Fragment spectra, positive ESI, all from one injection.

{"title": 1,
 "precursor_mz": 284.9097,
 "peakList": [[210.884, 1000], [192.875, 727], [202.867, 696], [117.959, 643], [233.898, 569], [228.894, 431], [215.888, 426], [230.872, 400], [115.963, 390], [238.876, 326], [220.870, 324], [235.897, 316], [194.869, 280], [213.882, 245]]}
Likely inorganic or metal-containing ion. A better scan would help confirm this. Elutes at 15.1 min.

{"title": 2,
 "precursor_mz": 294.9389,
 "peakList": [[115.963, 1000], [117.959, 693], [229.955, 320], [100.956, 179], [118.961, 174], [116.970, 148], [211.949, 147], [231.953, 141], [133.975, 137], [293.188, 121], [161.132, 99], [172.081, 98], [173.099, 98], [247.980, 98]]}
No confident match or formula. Elutes at 14.9 min.

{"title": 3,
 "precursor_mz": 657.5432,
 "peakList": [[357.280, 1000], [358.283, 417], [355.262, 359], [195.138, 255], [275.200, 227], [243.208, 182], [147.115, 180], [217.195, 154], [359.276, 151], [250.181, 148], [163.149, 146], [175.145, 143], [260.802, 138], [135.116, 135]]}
Likely formula C42H72O5 ([M+H]+, ion C42H73O5+). Likely class: Steroids and steroid derivatives. Elutes at 13.6 min.
Peak assignments: 135.116 C10H15+; 147.115 C11H15+; 195.138 C12H19O2+; 217.195 C16H25+; 243.208 C18H27+; 275.200 C18H27O2+; 355.262 C24H35O2+; 357.280 C24H37O2+; 359.276 C20H39O5+
Structure candidates for C42H72O5 [M+H]+, most likely first: CCCCCCCCC=CCCCCCCCC(=O)OC1CCC2(C)C(C1)CC(O)C1C2CCC2(C)C(C(C)CCC(=O)O)CCC12 (in silico) (0.12); CCCCCCCCC=CCCCCCCCC(=O)OC1CCC2(C)C(CCC3C2CC(O)C2(C)C(C(C)CCC(=O)O)CCC32)C1 (0.07); CCCCCCCCC=CCCCCCCCC(=O)OC1CC2CC(O)CCC2(C)C2CCC3(C)C(C(C)CCC(=O)O)CCC3C12 (0.07); none of these (0.74)

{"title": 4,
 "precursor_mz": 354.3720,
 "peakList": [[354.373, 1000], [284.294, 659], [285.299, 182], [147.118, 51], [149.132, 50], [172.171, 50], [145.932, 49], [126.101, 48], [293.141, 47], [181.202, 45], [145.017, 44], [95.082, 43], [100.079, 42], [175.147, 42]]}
Likely formula C23H47NO ([M+H]+, ion C23H48NO+). Elutes at 13.8 min.
Peak assignments: 149.132 C11H17+; 284.294 C18H38NO+ loss of C5H10; 354.373 C23H48NO+ precursor
Structure candidates for C23H47NO [M+H]+, most likely first: amylamine-C18:0, CCCCCCCCCCCCCCCCCC(=O)NCCCCC (0.06); N-(3-methylbutyl)octadecanamide, CCCCCCCCCCCCCCCCCC(=O)NCCC(C)C (0.04); none of these (0.90)

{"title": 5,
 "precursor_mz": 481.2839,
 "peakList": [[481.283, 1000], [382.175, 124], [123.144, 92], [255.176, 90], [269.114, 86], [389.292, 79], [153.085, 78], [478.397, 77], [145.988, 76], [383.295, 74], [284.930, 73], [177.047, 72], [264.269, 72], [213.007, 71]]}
Ion formula probably C28H43NaO3P+. This ion alone may not settle the call. Elutes at 13.6 min.

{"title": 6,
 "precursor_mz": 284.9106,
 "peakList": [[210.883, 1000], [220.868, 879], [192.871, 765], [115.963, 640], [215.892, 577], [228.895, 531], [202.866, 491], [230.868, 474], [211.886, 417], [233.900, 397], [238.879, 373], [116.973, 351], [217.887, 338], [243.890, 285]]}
Likely inorganic or metal-containing ion. Elutes at 15.5 min.

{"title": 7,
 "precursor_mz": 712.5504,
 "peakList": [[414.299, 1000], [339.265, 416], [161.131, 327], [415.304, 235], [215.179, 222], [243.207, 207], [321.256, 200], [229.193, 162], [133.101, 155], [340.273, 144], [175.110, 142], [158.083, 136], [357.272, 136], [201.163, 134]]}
Ion formula probably C44H74NO6+. Elutes at 13.6 min.
Peak assignments: 133.101 C10H13+; 175.110 C12H15O+; 201.163 C15H21+; 215.179 C16H23+; 229.193 C17H25+; 321.256 C24H33+; 339.265 C24H35O+; 340.273 C24H36O+•; 414.299 C26H40NO3+
Structure candidates for C44H73NO6 [M+H]+, most likely first: CCCCCC=CCC=CCCCCCCCC(=O)OC1CCC2(C)C(CCC3C2CC(O)C2(C)C(C(C)CCC(=O)NCC(=O)O)CCC32)C1 (0.23); none of these (0.77)

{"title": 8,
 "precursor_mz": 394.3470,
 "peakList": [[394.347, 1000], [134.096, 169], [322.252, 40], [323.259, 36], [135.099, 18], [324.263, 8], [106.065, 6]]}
Likely DODPA, CC(C)(C)CC(C)(C)c1ccc(Nc2ccc(C(C)(C)CC(C)(C)C)cc2)cc1 (C28H43N, [M+H]+). Likely class: Benzene and substituted derivatives. Elutes at 14.1 min.
Peak assignments: 134.096 C9H12N+; 322.252 C23H32N+ from *C(C)(C)c1ccc(Nc2ccc(C(C)(C)CC(C)(C)C)cc2)cc1; 323.259 C23H33N+•; 394.347 C28H44N+ precursor
Structure candidates for C28H43N [M+H]+, most likely first: DODPA, CC(C)(C)CC(C)(C)c1ccc(Nc2ccc(C(C)(C)CC(C)(C)C)cc2)cc1 (0.71); CCCCCC(C)(C)c1ccc(Nc2ccc(C(C)(C)CCCCC)cc2)cc1 (0.12); CCC(C)(C)C(C)(C)c1ccc(Nc2ccc(C(C)(C)C(C)(C)CC)cc2)cc1 (0.04); none of these (0.13)

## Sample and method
Organisms in the study include: Homo sapiens, Rattus norvegicus
MS platform: maXis
Preparation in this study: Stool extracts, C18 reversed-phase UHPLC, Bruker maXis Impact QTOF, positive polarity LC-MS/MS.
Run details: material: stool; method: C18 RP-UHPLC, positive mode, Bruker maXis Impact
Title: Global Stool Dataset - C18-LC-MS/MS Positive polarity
Keywords: Stool
Repository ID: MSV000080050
